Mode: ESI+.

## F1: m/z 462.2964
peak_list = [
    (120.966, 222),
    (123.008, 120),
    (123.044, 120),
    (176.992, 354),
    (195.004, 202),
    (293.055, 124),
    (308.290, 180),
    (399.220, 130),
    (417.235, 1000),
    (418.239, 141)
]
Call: Composition C23H45NO6P+; not identified further. This ion alone may not settle the call. It comes off at 419 s.

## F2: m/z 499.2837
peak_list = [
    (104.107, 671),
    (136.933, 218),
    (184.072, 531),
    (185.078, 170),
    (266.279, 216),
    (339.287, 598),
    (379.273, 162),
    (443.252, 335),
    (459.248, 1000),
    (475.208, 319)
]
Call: Low-mass fragments fit 104.107 C5H14NO+. It comes off at 421 s.

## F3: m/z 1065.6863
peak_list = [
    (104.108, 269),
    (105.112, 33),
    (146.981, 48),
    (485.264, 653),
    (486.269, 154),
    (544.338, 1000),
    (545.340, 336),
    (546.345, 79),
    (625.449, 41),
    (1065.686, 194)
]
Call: Composition C52H104N2NaO14P2+; not identified further. Much of the strong signal is not assigned to this ion. It comes off at 423 s.

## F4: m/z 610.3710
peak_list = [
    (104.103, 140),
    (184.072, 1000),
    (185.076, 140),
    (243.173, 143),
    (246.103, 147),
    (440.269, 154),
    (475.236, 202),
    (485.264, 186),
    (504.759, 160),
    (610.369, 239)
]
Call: Tentative composition C29H57NO10P+. Much of the strong signal is not assigned to this ion. It comes off at 426 s.

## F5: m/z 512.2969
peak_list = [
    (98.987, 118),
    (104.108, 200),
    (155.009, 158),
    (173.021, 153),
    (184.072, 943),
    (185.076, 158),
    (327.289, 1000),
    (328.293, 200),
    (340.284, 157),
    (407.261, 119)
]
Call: Likely the lipid LPS 17:0 (C23H46NO9P, [M+H]+). It comes off at 427 s.
Fragment ions: 104.108 C5H14NO+; 155.009 C3H8O5P+; 173.021 C3H10O6P+; 327.289 C20H39O3+ (loss of C3H8NO6P); 340.284 C20H38NO3+ (loss of C3H9O6P)

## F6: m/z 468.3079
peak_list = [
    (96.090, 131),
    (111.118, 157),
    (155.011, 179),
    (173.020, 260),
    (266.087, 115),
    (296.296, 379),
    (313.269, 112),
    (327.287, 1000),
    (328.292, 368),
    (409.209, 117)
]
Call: Tentative composition C22H47NO7P+. Class: Glycerophospholipids. It comes off at 428 s.
Fragment ions: 173.020 C3H10O6P+; 296.296 C19H38NO+ (loss of C3H9O6P); 327.287 C20H39O3+ (loss of C2H8NO4P)

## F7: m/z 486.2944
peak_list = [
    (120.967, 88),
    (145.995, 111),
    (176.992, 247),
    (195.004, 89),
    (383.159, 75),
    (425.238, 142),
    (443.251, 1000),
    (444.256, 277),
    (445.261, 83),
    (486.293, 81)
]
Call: Tentatively the lipid LPE O-18:2 (C23H46NO6P, [M+Na]+). It comes off at 434 s.
Fragment ions: 120.967 C2H2O4P+; 176.992 C3H7NaO5P+; 425.238 C21H39NaO5P+ (loss of C2H7NO); 443.251 C21H41NaO6P+ (loss of C2H5N); 486.293 precursor

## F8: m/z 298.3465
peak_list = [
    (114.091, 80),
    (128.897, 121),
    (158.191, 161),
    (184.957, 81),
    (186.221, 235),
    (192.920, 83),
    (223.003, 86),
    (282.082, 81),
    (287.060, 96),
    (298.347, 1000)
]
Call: Tentative composition C20H44N+. It comes off at 439 s.

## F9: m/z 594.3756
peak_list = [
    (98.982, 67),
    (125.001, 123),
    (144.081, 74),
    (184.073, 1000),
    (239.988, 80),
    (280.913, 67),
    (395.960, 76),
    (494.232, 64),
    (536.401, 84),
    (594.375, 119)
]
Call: Likely formula C29H56NO9P ([M+H]+, ion C29H57NO9P+). Class: Glycerophospholipids. It comes off at 440 s.
Fragment ions: 144.081 C10H10N+; 239.988 C5H7NO8P+; 594.375 precursor

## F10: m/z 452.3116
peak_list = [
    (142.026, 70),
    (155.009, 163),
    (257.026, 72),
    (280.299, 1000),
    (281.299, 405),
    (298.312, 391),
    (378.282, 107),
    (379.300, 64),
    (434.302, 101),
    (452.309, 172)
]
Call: Tentatively the lipid LPE O-17:1 (C22H46NO6P, [M+H]+). It comes off at 443 s.
Fragment ions: 142.026 C2H9NO4P+; 155.009 C3H8O5P+; 280.299 C19H38N+ (loss of C3H9O6P); 298.312 C19H40NO+ (loss of C3H7O5P); 434.302 C22H45NO5P+ (loss of H2O); 452.309 precursor

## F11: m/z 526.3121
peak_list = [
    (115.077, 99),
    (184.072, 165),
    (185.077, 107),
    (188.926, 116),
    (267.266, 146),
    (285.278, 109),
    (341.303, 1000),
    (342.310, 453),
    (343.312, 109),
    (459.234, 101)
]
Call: Likely the lipid LPS 18:0 (C24H48NO9P, [M+H]+). It comes off at 443 s.
Fragment ions: 267.266 C18H35O+; 285.278 C18H37O2+; 341.303 C21H41O3+ (loss of C3H8NO6P)

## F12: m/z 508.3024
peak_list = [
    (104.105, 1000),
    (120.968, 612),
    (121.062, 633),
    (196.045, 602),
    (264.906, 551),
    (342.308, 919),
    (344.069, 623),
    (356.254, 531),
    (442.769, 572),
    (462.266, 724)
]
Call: Tentative composition C24H47NO8P+. This ion alone may not settle the call. It comes off at 454 s.

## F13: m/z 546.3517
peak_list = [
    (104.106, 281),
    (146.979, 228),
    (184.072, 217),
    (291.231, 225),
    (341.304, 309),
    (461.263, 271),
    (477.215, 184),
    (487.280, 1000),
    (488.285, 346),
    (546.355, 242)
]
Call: Likely the lipid PC O-18:0 (C26H54NO7P, [M+Na]+). It comes off at 458 s.
Fragment ions: 104.106 C5H14NO+; 341.304 C21H41O3+; 461.263 C21H43NaO7P+ (loss of C5H11N); 487.280 C23H45NaO7P+ (loss of C3H9N); 546.355 precursor

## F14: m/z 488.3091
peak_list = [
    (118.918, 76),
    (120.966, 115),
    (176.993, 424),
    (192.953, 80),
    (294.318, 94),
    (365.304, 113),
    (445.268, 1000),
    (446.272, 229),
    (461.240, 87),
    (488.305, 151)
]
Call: Likely formula C23H48NO6P ([M+Na]+, ion C23H48NNaO6P+). Class: Glycerophospholipids. It comes off at 468 s.
Fragment ions: 445.268 C21H43NaO6P+ (loss of C2H5N)

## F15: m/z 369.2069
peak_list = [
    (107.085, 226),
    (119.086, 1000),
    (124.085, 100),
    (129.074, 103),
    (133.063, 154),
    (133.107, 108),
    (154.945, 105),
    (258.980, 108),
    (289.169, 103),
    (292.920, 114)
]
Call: Low-mass fragments fit 119.086 C9H11+, 107.085 C8H11+. It comes off at 486 s.

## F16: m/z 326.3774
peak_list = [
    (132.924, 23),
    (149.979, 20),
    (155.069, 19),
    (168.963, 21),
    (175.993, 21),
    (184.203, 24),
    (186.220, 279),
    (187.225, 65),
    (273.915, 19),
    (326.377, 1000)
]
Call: [M]+ of C22H48N; a weak lead is Didecyl-dimethylammonium, CCCCCCCCCC[N+](C)(C)CCCCCCCCCC or something close to it. Class: Organonitrogen compounds. It comes off at 489 s.
Fragment ions: 186.220 C12H28N+ (loss of C10H20); 326.377 precursor
Chance of each structure for C22H48N [M]+: Didecyl-dimethylammonium, CCCCCCCCCC[N+](C)(C)CCCCCCCCCC, p=0.58; not listed, p=0.42

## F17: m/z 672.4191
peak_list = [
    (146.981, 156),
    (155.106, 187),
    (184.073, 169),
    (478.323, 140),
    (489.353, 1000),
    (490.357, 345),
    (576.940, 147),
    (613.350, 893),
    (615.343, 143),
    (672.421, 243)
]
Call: Likely the lipid PC 25:1;O (C33H64NO9P, [M+Na]+). It comes off at 496 s.
Fragment ions: 146.981 C2H5NaO4P+; 155.106 C9H15O2+; 478.323 C22H50NNaO6P+ (loss of C11H14O3); 613.350 C30H55NaO9P+ (loss of C3H9N); 672.421 precursor

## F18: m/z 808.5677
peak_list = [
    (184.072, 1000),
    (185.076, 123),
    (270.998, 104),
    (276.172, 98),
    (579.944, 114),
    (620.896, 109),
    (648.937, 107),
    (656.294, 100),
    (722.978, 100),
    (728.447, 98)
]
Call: Likely formula C42H82NO11P ([M+H]+, ion C42H83NO11P+). Class: Glycerophospholipids. It comes off at 499 s.
Fragment ions: 270.998 C10H8O7P+
Chance of each structure: CCCCCCCCCCCCCCCC(=O)OCC(COP(=O)([O-])OCC[N+](C)(C)C)OC(=O)CCCCCCCC1OOC(CCCCCCCC)O1 as [M+H]+, p=0.44; CCCCCCCCCCCCCCCC(=O)OCC(COP(=O)(O)OCC[N+](C)(C)C)OC(=O)CCCCCCCC1OOOC1CCCCCCCC as [M]+, p=0.04; not listed, p=0.52

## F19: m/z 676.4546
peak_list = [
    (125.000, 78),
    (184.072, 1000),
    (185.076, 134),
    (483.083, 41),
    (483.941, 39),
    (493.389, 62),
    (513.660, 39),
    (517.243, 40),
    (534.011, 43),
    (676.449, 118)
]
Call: Tentative composition C35H67NO9P+. It comes off at 502 s.
Fragment ions: 125.000 C2H6O4P+; 493.389 C30H53O5+ (loss of C5H14NO4P); 676.449 precursor

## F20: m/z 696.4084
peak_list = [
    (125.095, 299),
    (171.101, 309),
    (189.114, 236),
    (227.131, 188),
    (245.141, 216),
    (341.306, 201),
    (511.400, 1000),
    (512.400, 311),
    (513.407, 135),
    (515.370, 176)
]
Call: Formula candidates: C40H58NO9+ (score 0.11, explains 85%). It comes off at 503 s.

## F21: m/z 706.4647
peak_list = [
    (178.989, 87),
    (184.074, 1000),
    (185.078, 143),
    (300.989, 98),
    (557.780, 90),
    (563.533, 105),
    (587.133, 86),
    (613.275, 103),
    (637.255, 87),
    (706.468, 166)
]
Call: Likely formula C36H68NO10P ([M+H]+, ion C36H69NO10P+). Class: Glycerophospholipids. It comes off at 504 s.

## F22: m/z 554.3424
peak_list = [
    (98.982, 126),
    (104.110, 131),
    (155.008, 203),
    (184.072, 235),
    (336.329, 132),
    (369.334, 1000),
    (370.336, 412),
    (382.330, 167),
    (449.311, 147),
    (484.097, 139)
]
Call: Tentatively the lipid LPS 20:0 (C26H52NO9P, [M+H]+). It comes off at 507 s.
Fragment ions: 369.334 C23H45O3+ (loss of C3H8NO6P); 382.330 C23H44NO3+ (loss of C3H9O6P)

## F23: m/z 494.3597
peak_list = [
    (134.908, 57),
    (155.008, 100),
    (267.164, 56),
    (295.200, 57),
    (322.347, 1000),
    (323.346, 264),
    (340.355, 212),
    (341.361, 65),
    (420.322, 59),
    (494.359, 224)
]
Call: Tentatively the lipid LPE O-20:1 (C25H52NO6P, [M+H]+). It comes off at 521 s.
Fragment ions: 322.347 C22H44N+ (loss of C3H9O6P); 340.355 C22H46NO+ (loss of C3H7O5P); 420.322 C22H47NO4P+ (loss of C3H6O2); 494.359 precursor

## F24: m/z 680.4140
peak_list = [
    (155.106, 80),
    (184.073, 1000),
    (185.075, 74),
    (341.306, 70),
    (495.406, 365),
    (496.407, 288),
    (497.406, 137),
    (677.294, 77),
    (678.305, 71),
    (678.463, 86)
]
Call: Tentatively the lipid PS 27:1;O (C33H62NO11P, [M+H]+). It comes off at 542 s.
Fragment ions: 155.106 C9H15O2+; 341.306 C21H41O3+; 495.406 C30H55O5+ (loss of C3H8NO6P)

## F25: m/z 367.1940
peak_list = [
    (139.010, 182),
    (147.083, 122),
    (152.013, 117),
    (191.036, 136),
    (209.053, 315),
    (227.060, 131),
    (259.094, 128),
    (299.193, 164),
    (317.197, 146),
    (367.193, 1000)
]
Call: Unassigned. It comes off at 553 s.

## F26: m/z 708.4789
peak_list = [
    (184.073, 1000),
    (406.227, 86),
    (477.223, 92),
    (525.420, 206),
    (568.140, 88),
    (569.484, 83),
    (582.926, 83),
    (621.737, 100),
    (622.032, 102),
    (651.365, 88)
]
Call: Tentative composition C36H71NO10P+. Class: Glycerophospholipids. It comes off at 568 s.

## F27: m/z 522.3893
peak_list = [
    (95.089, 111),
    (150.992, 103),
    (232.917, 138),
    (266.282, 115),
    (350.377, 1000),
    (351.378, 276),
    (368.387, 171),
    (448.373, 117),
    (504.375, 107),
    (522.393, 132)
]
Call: Formula candidates: C29H52N3O5+ (score 0.27, explains 37%). It comes off at 573 s.

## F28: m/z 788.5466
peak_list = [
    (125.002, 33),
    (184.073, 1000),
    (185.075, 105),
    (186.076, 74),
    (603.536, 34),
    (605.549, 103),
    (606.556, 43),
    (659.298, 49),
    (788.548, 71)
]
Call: Tentative composition C42H79NO10P+. Class: Glycerophospholipids. It comes off at 614 s.
Fragment ions: 605.549 C39H73O4+ (loss of C3H6NO6P); 788.548 precursor

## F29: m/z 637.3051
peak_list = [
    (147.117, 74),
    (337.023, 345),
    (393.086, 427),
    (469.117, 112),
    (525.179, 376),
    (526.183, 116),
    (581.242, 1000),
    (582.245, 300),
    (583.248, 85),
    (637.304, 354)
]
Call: Tentative composition C33H51O8P2+. It comes off at 614 s.
Fragment ions: 147.117 C11H15+; 393.086 C15H23O8P2+; 469.117 C21H27O8P2+ (loss of C12H24); 525.179 C25H35O8P2+ (loss of C8H16); 581.242 C29H43O8P2+ (loss of C4H8); 637.304 precursor

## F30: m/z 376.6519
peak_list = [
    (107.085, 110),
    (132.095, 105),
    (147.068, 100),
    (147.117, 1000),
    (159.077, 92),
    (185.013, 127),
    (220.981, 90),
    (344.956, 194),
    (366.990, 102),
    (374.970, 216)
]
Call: Low-mass fragments fit 147.117 C11H15+. It comes off at 615 s.

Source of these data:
Organism: Homo sapiens
MS platform: maXis
Sample: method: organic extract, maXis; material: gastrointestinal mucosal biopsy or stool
Data set: Human dataset
